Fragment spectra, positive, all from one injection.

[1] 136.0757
136.076 (846, C8H10NO+ precursor), 121.089 (166), 119.050 (448, C8H7O+ loss of NH3), 117.960 (151), 111.969 (198), 98.875 (91), 94.944 (88), 91.054 (999, C7H7+ loss of CH3NO), 79.055 (82, C6H7+ loss of C2H3NO), 76.934 (204), 73.045 (88), 70.942 (116), 55.935 (140), 51.953 (97)
ID: The ion is C8H10NO+. This scan alone may not settle the call. RT 117 s.

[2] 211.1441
211.145 (999, C11H19N2O2+ precursor), 193.134 (608, C11H17N2O+ loss of H2O), 151.123 (658, C9H15N2+ loss of C2H4O2), 122.137 (60), 85.980 (71)
ID: C11H19N2O2+; most likely C11H18N2O2 as [M+H]+. No structure assigned. RT 65 s.

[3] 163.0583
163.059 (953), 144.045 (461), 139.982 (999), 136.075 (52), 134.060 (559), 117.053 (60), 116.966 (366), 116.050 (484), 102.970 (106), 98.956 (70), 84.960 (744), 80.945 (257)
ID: The ion is C9H8NO2+. The selected precursor is its M+1 isotope peak. RT 99 s.

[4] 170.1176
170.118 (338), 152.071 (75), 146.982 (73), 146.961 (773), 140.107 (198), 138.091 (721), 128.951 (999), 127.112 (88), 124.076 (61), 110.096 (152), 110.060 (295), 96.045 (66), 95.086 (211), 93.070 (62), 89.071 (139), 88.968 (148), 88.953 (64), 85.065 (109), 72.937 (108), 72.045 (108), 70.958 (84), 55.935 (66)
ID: C9H16NO2+; most likely C9H15NO2 as [M+H]+. No structure assigned. RT 134 s.

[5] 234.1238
234.124 (999, C12H16N3O2+ precursor), 217.118 (51), 216.113 (964, C12H14N3O+ loss of H2O), 198.102 (152, C12H12N3+ loss of 2 H2O), 171.091 (52, C11H11N2+ loss of CH5NO2), 167.079 (26), 120.082 (32), 91.912 (35), 84.960 (29)
ID: Tentative composition C12H16N3O2+. RT 136 s.

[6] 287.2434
287.244 (175, C14H31N4O2+ precursor), 269.234 (35), 175.119 (82, C6H15N4O2+), 172.153 (40), 171.150 (863, C9H19N2O+ from *CCCCNCCCNC(C)=O), 116.071 (24), 110.071 (34), 101.079 (27), 100.076 (999, C5H10NO+ from *CCCNC(C)=O), 86.097 (57, C5H12N+), 84.081 (41, C5H10N+), 72.081 (27), 70.066 (57, C4H8N+)
ID: Likely N1,N12-Diacetylspermine, CC(=O)NCCCNCCCCNCCCNC(C)=O (C14H30N4O2, [M+H]+). Class: Carboximidic acids and derivatives. RT 16 s.
Candidates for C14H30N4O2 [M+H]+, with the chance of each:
  N1,N12-Diacetylspermine, CC(=O)NCCCNCCCCNCCCNC(C)=O (0.73)
  not listed (0.27)

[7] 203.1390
192.046 (71), 183.043 (71), 157.076 (54), 147.031 (20), 144.066 (51, C6H10NO3+ loss of C3H9N), 138.055 (107), 129.139 (25), 126.055 (163, C6H8NO2+ loss of C3H11NO), 112.112 (20), 98.060 (37), 95.061 (42, C5H7N2+), 86.097 (999, C5H12N+), 85.029 (88, C4H5O2+), 84.081 (84, C5H10N+), 84.045 (116, C4H6NO+), 70.066 (25), 69.070 (21), 60.045 (21)
ID: C9H19N2O3+; most likely C9H18N2O3 as [M+H]+. No structure assigned. Class: Carboxylic acids and derivatives. RT 25 s.

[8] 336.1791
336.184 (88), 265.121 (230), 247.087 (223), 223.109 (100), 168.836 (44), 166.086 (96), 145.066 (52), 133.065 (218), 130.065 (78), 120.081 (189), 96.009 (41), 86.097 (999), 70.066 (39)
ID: Low-mass fragments fit 130.065 C9H8N+, 120.081 C8H10N+, 86.097 C5H12N+. Often a marker: 120.081 (phenylalanine immonium), 86.097 (leucine or isoleucine immonium); isomers are possible. No formula scored well. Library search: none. RT 168 s.

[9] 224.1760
224.176 (463, C12H22N3O+ precursor), 206.082 (85), 200.973 (54), 180.102 (378), 166.807 (53), 165.055 (115), 141.958 (58), 126.103 (362, C6H12N3+ loss of C6H10O), 125.877 (49), 113.964 (53), 109.076 (999, C6H9N2+), 93.070 (70, C7H9+)
ID: Tentative composition C12H22N3O+. The call may need more than this one scan. RT 128 s.

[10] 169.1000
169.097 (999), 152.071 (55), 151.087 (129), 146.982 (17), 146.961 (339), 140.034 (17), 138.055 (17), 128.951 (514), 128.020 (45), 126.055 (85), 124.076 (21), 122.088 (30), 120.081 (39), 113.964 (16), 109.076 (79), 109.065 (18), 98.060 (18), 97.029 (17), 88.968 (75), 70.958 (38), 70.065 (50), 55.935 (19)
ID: C8H13N2O2+; most likely C8H12N2O2 as [M+H]+. No structure assigned. RT 29 s.

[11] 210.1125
210.113 (999, C11H16NO3+ precursor), 192.102 (32), 182.067 (735), 167.118 (29), 165.139 (129), 165.041 (94), 164.071 (36), 154.073 (172), 152.070 (27), 151.087 (44), 150.111 (90), 149.108 (34), 146.059 (35), 137.107 (262), 124.095 (40), 123.092 (561), 110.060 (933, C6H8NO+), 109.076 (114), 101.060 (433, C5H9O2+), 87.044 (665, C4H7O2+), 83.049 (147, C5H7O+), 55.055 (259, C4H7+)
ID: C11H16NO3+; most likely C11H15NO3 as [M+H]+. No structure assigned. RT 31 s.

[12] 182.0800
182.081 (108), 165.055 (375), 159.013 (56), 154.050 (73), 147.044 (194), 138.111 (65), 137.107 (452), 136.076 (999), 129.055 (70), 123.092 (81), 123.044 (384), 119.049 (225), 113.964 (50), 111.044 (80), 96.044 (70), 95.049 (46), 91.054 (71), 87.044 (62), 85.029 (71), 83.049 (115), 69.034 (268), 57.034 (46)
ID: Mass differences fit NH3 to 165.055, H2O + NH3 to 147.044, CH2O2 to 136.076. Low-mass fragments fit 154.050 C7H8NO3+, 136.076 C8H10NO+, 129.055 C6H9O3+, 123.044 C7H7O2+, 111.044 C6H7O2+, 96.044 C5H6NO+, 91.054 C7H7+, 87.044 C4H7O2+, 85.029 C4H5O2+, 83.049 C5H7O+, 69.034 C4H5O+. Often a marker: 136.076 (tyrosine immonium); isomers are possible. No formula scored well. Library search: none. RT 22 s.

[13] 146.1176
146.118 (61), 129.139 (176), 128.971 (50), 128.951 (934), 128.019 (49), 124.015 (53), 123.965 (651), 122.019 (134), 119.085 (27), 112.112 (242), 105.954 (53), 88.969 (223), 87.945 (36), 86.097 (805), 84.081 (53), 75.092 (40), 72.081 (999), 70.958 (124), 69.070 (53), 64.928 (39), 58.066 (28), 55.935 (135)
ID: The ion is C7H16NO2+. Much of the strong signal is not assigned to this ion. RT 43 s.

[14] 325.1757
325.176 (999, C16H25N2O5+ precursor), 316.334 (62), 207.112 (552, C11H15N2O2+), 204.064 (68), 184.106 (66), 69.103 (54), 59.056 (66), 55.055 (85, C4H7+)
ID: Tentative composition C16H25N2O5+. This scan alone may not settle the call. RT 114 s.

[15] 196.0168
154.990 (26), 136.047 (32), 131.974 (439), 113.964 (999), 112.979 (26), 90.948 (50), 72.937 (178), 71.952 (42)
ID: Reads as inorganic or metal-containing ion. RT 145 s.

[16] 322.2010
322.202 (999, C18H28NO4+ precursor), 311.000 (65), 261.324 (60), 222.150 (240, C13H20NO2+), 204.139 (295, C13H18NO+), 194.119 (60), 166.087 (111, C9H12NO2+), 101.060 (124, C5H9O2+), 99.978 (56), 55.055 (91, C4H7+)
ID: Tentative composition C18H28NO4+. RT 168 s.

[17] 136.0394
136.039 (999, C7H6NO2+ precursor), 123.032 (30), 122.158 (23), 121.089 (27), 119.049 (25), 117.960 (90), 108.045 (521, C6H6NO+ loss of CO), 107.049 (27), 95.037 (38), 94.944 (30), 91.055 (100), 81.070 (22), 80.050 (293, C5H6N+ loss of C2O2), 79.055 (23), 76.933 (113), 72.938 (20), 70.942 (37), 55.935 (48)
ID: Likely 5-Aminosalicylic acid, Nc1ccc(O)c(C(=O)O)c1 (C7H7NO3, [M+H-H2O]+). Class: Benzene and substituted derivatives. RT 43 s.
Candidates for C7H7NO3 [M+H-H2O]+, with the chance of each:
  5-Aminosalicylic acid, Nc1ccc(O)c(C(=O)O)c1 (0.90)
  not listed (0.10)

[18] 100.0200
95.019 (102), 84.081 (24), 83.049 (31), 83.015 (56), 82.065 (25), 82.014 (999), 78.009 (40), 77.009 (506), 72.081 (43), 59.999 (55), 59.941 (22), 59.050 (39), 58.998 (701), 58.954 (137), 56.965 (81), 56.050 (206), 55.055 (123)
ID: No formula scored well. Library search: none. RT 15 s.

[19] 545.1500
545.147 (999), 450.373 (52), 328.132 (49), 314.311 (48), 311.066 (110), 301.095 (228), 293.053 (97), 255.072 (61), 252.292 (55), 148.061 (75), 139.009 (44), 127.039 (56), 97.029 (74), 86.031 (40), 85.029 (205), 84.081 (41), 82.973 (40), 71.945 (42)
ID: Low-mass fragments fit 148.061 C5H10NO4+, 127.039 C6H7O3+, 97.029 C5H5O2+, 85.029 C4H5O2+, 84.081 C5H10N+. Often a marker: 84.081 (lysine or pipecolate immonium); isomers are possible. No formula scored well. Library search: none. RT 16 s.

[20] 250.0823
250.082 (381, C11H12N3O4+ precursor), 232.928 (127), 226.924 (39), 204.933 (24), 178.061 (85, C8H8N3O2+ loss of C3H4O2), 161.054 (23), 160.051 (999, C8H6N3O+ loss of C3H6O3), 135.983 (22), 84.960 (47)
ID: C11H12N3O4+; most likely C11H11N3O4 as [M+H]+. No structure assigned. RT 54 s.

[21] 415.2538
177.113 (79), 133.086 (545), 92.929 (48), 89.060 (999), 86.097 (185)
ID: Low-mass fragments fit 133.086 C6H13O3+, 89.060 C4H9O2+, 86.097 C5H12N+. Often a marker: 133.086 (polyethylene glycol unit), 89.060 (polyethylene glycol unit), 86.097 (leucine or isoleucine immonium); isomers are possible. No formula scored well. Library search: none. RT 158 s.

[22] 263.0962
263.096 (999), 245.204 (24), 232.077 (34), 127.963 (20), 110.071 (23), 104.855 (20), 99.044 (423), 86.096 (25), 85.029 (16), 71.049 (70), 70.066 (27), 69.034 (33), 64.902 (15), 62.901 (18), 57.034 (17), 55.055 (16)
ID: Tentative composition C12H15N4OS+. RT 29 s.

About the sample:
Source: Rattus norvegicus
Mass spectrometer: Q Exactive
Preparation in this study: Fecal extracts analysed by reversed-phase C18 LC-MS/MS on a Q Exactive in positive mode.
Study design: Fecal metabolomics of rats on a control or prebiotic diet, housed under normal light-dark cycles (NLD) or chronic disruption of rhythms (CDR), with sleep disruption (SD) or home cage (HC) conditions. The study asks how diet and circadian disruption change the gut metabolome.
This injection: material: feces; treatment: prebiotic diet; setting: normal light-dark cycle
Dataset: ONR Primary - Rat - fecal
